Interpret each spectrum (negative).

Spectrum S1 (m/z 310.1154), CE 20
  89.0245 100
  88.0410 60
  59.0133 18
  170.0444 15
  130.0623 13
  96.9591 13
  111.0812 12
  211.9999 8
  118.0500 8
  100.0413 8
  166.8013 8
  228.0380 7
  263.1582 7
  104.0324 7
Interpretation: Low-mass fragments fit 118.0500 C4H8NO3-, 100.0413 C4H6NO2-, 88.0410 C3H6NO2-, 59.0133 C2H3O2-. Retention time: 0.8 min.

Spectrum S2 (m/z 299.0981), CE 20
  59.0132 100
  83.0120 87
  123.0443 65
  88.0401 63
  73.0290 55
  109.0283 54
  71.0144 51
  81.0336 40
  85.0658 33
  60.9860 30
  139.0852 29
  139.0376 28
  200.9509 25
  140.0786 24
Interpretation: Low-mass fragments fit 88.0401 C3H6NO2-, 73.0290 C3H5O2-, 71.0144 C3H3O2-, 59.0132 C2H3O2-. Retention time: 0.8 min.

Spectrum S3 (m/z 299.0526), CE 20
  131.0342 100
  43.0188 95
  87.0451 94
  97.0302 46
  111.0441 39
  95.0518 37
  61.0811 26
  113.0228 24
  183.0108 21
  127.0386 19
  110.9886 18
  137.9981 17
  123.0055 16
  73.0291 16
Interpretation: Low-mass fragments fit 95.0518 C6H7O-, 87.0451 C4H7O2-, 73.0291 C3H5O2-, 43.0188 C2H3O-. The spectrum may be mixed. Retention time: 0.7 min.

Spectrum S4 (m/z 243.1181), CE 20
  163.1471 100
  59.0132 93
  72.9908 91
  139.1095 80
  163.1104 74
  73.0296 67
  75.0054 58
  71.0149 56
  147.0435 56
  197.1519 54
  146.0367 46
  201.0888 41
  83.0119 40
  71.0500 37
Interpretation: Low-mass fragments fit 73.0296 C3H5O2-, 71.0149 C3H3O2-, 59.0132 C2H3O2-. Retention time: 0.8 min.

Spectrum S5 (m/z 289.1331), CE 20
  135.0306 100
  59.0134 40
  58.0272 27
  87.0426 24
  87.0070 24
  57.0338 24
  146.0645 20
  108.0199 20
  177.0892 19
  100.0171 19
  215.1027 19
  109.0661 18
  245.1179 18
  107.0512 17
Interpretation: Low-mass fragments fit 87.0070 C3H3O3-, 59.0134 C2H3O2-, 57.0338 C3H5O-. Retention time: 0.9 min.

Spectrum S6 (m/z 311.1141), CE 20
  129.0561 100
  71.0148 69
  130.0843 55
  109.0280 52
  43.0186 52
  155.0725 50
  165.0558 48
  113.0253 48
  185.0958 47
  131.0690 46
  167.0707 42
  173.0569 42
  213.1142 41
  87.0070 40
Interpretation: Tentative composition C15H19O7-. Estimated probability 0.59. Retention time: 0.8 min.
Peaks: m/z 43.0186 C2H3O-; m/z 71.0148 C3H3O2-; m/z 87.0070 C3H3O3-; m/z 109.0280 C6H5O2-; m/z 113.0253 C5H5O3-; m/z 129.0561 C6H9O3-; m/z 155.0725 C8H11O3-; m/z 165.0558 C9H9O3-; m/z 167.0707 C9H11O3-; m/z 185.0958 C13H13O-; m/z 213.1142 C11H17O4-

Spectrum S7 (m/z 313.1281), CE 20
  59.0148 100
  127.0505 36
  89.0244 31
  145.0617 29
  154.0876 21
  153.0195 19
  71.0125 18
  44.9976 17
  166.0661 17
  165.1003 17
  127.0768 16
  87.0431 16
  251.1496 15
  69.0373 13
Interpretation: Low-mass fragments fit 87.0431 C4H7O2-, 71.0125 C3H3O2-, 59.0148 C2H3O2-. Retention time: 0.8 min.

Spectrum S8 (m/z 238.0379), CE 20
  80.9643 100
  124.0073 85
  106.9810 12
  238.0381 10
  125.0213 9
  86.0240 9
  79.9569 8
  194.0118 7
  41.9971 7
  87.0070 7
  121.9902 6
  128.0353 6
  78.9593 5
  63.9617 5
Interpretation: Tentative formulas, best first: C7H12NO6S- (77% of fragment height). Low-mass fragments fit 87.0070 C3H3O3-, 86.0240 C3H4NO2-. The spectrum may be mixed. Retention time: 0.7 min.

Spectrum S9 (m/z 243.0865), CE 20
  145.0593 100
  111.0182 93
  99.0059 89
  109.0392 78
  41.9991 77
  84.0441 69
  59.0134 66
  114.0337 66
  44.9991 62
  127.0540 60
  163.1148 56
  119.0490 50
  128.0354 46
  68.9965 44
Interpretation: Low-mass fragments fit 111.0182 C4H3N2O2-, 59.0134 C2H3O2-. The spectrum may be mixed. Retention time: 0.8 min.

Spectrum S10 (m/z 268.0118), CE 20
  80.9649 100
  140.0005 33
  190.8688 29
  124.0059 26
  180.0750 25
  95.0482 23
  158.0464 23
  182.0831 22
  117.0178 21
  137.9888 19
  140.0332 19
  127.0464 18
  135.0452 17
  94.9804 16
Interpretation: Tentative formulas, best first: C7H10NO8S- (61% of fragment height). Retention time: 0.7 min.

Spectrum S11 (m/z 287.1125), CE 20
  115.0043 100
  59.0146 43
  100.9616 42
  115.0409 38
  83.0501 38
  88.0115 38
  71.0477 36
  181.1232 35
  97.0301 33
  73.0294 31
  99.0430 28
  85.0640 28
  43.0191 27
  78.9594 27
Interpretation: Low-mass fragments fit 73.0294 C3H5O2-, 59.0146 C2H3O2-, 43.0191 C2H3O-. Retention time: 0.7 min.

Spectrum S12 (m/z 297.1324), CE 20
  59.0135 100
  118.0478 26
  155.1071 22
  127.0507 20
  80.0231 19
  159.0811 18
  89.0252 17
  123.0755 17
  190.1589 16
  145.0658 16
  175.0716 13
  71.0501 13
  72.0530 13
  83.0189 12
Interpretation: Low-mass fragments fit 59.0135 C2H3O2-. Retention time: 0.8 min.

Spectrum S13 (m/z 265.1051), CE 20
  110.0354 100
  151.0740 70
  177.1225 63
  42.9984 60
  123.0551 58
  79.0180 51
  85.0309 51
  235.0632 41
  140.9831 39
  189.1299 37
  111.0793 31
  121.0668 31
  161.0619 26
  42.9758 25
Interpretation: Tentative formulas, best first: C9H17N2O7- (57% of fragment height). Low-mass fragments fit 85.0309 C4H5O2-. Retention time: 0.8 min.

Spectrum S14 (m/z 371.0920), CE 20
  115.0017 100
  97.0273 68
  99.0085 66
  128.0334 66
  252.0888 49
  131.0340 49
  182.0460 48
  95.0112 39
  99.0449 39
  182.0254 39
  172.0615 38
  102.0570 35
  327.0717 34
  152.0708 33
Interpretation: Low-mass fragments fit 115.0017 C4H3O4-, 102.0570 C4H8NO2-. Retention time: 0.7 min.

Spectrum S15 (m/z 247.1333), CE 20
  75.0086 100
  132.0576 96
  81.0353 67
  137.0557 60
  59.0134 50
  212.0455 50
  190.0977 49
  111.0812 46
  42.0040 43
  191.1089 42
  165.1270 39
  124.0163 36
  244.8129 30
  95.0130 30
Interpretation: Tentative formulas, best first: C15H19O3- (61% of fragment height). Assuming C15H19O3-: fragments: 191.1089 C12H15O2-, 165.1270 C11H17O-, 111.0812 C7H11O-, 95.0130 C5H3O2-, 81.0353 C5H5O-, 75.0086 C2H3O3-, 59.0134 C2H3O2-. Retention time: 0.9 min.

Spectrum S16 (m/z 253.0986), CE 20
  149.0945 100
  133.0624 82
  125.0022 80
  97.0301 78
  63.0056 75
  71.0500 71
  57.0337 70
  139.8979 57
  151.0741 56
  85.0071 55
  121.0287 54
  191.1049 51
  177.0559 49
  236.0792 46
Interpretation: Low-mass fragments fit 57.0337 C3H5O-. Retention time: 0.8 min.

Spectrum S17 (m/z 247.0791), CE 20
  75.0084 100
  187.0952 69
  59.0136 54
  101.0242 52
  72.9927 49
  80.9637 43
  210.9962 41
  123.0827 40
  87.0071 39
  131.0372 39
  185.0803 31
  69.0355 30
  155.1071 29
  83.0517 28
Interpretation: Low-mass fragments fit 87.0071 C3H3O3-, 83.0517 C5H7O-, 75.0084 C2H3O3-, 72.9927 C2HO3-, 59.0136 C2H3O2-. Retention time: 0.7 min.

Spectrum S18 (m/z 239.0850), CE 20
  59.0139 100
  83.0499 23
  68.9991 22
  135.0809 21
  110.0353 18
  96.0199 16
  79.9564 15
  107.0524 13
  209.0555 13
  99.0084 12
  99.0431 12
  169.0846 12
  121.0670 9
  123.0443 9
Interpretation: Tentative formulas, best first: C11H15N2O2S- (74% of fragment height). Low-mass fragments fit 59.0139 C2H3O2-. Retention time: 0.8 min.

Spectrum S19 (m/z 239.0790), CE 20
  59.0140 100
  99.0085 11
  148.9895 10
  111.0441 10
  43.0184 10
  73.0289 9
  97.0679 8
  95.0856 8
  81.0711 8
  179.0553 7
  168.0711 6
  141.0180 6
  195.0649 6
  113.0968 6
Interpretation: Tentative composition C8H15O8-. Estimated probability 0.66. Retention time: 0.8 min.
Peaks: m/z 43.0184 C2H3O-; m/z 59.0140 C2H3O2-; m/z 73.0289 C3H5O2-; m/z 81.0711 C6H9-; m/z 99.0085 C4H3O3-; m/z 111.0441 C6H7O2-; m/z 141.0180 C6H5O4-; m/z 179.0553 C6H11O6-

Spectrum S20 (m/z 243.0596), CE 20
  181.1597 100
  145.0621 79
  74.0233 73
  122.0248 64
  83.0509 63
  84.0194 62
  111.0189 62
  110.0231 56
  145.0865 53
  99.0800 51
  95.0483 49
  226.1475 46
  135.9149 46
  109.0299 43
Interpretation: Mass differences fit C5H8O4 to 111.0189. Low-mass fragments fit 74.0233 C2H4NO2-. Possible markers: 74.0233 (glycinate). Retention time: 0.8 min.

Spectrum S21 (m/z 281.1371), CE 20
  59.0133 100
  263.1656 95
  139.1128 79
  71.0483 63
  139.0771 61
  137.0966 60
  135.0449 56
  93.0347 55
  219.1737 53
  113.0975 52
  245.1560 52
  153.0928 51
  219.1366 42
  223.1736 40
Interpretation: Low-mass fragments fit 59.0133 C2H3O2-. The spectrum may be mixed. Retention time: 0.9 min.

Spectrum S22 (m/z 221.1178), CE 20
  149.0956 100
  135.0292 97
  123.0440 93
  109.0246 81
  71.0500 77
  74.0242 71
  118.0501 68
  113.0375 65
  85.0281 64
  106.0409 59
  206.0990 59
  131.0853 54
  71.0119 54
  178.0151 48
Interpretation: Low-mass fragments fit 71.0119 C3H3O2-. Retention time: 0.8 min.

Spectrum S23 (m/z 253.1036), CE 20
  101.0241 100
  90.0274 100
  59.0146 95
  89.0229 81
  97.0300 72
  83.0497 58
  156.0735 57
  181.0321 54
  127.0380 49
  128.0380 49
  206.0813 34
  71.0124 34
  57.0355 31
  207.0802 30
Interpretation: Low-mass fragments fit 89.0229 C3H5O3-, 71.0124 C3H3O2-, 59.0146 C2H3O2-, 57.0355 C3H5O-. Possible markers: 89.0229 (lactate). Retention time: 0.7 min.

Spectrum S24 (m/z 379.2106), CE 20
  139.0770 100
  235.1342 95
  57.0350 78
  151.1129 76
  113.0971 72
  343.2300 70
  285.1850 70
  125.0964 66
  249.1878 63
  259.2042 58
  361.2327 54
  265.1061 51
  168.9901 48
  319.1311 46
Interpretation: Tentative composition C19H32NaO6-. Another ion of the same compound would help confirm this. Estimated probability 0.85. Retention time: 0.9 min.
Peaks: m/z 57.0350 C3H5O-; m/z 113.0971 C7H13O-; m/z 139.0770 C8H11O2-; m/z 151.1129 C10H15O-; m/z 235.1342 C14H19O3-; m/z 249.1878 C16H25O2-; m/z 265.1061 C12H18NaO5-

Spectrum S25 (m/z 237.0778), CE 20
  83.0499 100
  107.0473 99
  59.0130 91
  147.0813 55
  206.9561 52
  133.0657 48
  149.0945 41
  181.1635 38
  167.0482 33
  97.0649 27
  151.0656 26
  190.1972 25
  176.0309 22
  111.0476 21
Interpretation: Low-mass fragments fit 59.0130 C2H3O2-. Retention time: 0.8 min.

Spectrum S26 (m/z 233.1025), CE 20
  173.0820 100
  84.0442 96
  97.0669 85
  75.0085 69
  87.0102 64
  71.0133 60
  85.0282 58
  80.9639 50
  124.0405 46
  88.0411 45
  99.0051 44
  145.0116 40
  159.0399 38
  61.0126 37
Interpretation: Tentative composition C10H17O6-. Estimated probability 0.57. Retention time: 0.7 min.
Peaks: m/z 71.0133 C3H3O2-; m/z 75.0085 C2H3O3-; m/z 85.0282 C4H5O2-; m/z 87.0102 C3H3O3-; m/z 97.0669 C6H9O-; m/z 173.0820 C8H13O4-

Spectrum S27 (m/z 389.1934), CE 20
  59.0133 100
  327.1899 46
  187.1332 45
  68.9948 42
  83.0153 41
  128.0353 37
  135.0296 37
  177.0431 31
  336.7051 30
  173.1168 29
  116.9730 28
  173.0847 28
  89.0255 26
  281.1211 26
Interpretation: Tentative composition C20H30NaO6-. Another ion of the same compound would help confirm this. Estimated probability 0.81. Retention time: 0.9 min.
Peaks: m/z 59.0133 C2H3O2-; m/z 68.9948 CH2NaO2-; m/z 83.0153 C4H3O2-; m/z 89.0255 C3H5O3-; m/z 135.0296 C4H7O5-; m/z 173.1168 C9H17O3-; m/z 187.1332 C10H19O3-; m/z 327.1899 C19H28NaO3-

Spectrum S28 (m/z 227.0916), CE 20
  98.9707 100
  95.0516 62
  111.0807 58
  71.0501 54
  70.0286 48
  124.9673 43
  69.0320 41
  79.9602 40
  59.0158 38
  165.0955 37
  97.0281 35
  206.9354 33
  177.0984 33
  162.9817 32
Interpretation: Tentative composition C11H15O5-. Some main peaks are unassigned, so the spectrum may be mixed. Retention time: 0.7 min.

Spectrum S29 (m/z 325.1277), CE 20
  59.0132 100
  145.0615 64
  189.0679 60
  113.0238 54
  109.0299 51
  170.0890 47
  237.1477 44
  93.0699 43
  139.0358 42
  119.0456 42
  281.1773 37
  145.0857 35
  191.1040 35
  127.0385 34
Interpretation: Mass differences fit C6H12O6 to 145.0615. Low-mass fragments fit 59.0132 C2H3O2-. The spectrum may be mixed. Retention time: 0.8 min.

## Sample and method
Organism listed for the study: Mesocricetus auratus
Mass spectrometer: Agilent 6545 QTOF
Sample metadata: material: Brain; chromatography: Reversed phase; Agilent InfinityLab Poroshell 120 EC-C18 (100 x 3mm,2.7um)
Data set: Advanced Lipidomics Using UHPLC-ESI-QTOF-MS/MS Reveals Novel Lipids in Hibernating Syrian Hamsters
